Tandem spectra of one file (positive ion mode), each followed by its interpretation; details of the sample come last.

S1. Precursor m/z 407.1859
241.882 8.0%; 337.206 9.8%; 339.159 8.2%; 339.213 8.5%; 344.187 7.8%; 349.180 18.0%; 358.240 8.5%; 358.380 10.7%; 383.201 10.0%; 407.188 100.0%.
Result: Best ion formula, uncertain: C25H27O5+. Retention 1.4 min.

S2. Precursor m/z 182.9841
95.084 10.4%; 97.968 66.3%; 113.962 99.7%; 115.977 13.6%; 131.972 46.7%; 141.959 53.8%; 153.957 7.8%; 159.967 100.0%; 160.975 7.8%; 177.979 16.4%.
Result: Reads as inorganic or metal-containing ion. Retention 1.5 min.

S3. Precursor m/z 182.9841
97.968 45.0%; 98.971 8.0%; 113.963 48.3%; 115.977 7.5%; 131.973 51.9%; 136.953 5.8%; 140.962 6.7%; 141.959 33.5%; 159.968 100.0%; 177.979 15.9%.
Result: Reads as inorganic or metal-containing ion. Retention 1.5 min.

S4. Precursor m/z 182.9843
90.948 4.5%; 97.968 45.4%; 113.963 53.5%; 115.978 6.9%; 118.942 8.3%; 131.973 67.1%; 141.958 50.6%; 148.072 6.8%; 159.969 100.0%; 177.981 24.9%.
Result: Reads as inorganic or metal-containing ion. Retention 1.5 min.

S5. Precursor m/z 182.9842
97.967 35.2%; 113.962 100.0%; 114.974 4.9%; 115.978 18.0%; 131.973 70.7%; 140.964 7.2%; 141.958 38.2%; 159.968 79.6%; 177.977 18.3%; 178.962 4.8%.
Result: Reads as inorganic or metal-containing ion. Retention 1.5 min.

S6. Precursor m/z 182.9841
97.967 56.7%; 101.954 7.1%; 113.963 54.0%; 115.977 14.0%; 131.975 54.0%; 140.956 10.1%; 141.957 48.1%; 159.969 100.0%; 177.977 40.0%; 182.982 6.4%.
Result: Reads as inorganic or metal-containing ion. Retention 1.6 min.

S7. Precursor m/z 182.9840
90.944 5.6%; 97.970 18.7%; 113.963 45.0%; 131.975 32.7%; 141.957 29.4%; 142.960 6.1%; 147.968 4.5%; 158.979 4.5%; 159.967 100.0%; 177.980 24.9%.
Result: Reads as inorganic or metal-containing ion. Retention 1.6 min.

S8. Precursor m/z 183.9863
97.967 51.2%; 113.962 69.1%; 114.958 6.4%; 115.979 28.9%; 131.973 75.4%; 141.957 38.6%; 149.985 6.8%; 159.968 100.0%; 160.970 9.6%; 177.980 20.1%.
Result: Reads as inorganic or metal-containing ion. Retention 1.7 min.

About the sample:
Species: Homo sapiens
Instrument: maXis
Study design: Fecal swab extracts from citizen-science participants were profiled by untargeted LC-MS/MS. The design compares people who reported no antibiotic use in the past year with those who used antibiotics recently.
Extract: 90% ethanol
Material: feces (swab extract)
Method: RP C18 LC-MS/MS positive, maXis qTOF
Project: AMG 500 antibiotics 09222016
Keywords: Fecal, American Gut, antibiotic
